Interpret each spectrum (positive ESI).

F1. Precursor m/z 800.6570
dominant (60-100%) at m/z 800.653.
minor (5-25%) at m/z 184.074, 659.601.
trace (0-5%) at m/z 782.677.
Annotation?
A weak lead: PC O-38:2, C46H90NO7P, [M+H]+. A better scan would help confirm this. Estimated probability 0.57. Observed at 8.0 min.
Peaks: 184.074 C5H15NO4P+ | 800.653 C46H91NO7P+ (precursor)

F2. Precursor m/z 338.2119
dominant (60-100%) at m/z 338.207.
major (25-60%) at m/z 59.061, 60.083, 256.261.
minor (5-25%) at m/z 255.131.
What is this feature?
Tentative composition C22H28NO2+. Observed at 8.1 min.

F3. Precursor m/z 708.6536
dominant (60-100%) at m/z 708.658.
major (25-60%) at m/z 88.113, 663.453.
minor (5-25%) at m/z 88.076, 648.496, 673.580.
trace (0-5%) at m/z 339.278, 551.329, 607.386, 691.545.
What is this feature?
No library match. No formula scored well. Small ions: 88.113 C5H14N+, 88.076 C4H10NO+. Observed at 8.1 min.

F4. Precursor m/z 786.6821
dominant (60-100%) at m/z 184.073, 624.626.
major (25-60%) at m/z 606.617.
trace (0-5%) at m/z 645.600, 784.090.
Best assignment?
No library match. No formula scored well. Neutral losses: C6H10O5 to 624.626, C6H12O6 to 606.617. Observed at 8.1 min.

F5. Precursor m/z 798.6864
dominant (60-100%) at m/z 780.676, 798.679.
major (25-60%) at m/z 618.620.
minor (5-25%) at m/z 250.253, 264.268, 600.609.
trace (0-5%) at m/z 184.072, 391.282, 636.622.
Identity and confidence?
Ion formula C47H92NO8+; adduct and structure open. Observed at 8.2 min.

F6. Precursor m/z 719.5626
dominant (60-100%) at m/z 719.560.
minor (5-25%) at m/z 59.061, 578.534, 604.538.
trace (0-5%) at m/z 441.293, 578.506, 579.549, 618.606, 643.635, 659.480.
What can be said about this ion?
Tentative composition C45H76NaO5+. This ion alone may not settle the call. Observed at 8.4 min.

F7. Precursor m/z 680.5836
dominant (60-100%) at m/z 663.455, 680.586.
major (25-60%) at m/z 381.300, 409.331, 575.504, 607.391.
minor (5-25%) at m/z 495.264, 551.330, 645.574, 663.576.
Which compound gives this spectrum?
Ion formula C41H78NO6+; adduct and structure open. Observed at 8.5 min.

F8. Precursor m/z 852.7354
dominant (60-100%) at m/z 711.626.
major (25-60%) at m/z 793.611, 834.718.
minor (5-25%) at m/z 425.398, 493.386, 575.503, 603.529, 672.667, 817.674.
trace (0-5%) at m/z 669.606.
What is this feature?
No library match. No formula scored well. Neutral losses: H2O to 834.718, C6H12O6 to 672.667. Observed at 8.5 min.

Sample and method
Species: Homo sapiens
Method: positive mode QTOF lipidomics
Treatment: oleic acid 200 uM
Genotype: GCKR P446L overexpression
Strain: HuH-7 Lok
Time: 24 h
Medium: delipidated serum DMEM
Material: cultured hepatoma cells
Study: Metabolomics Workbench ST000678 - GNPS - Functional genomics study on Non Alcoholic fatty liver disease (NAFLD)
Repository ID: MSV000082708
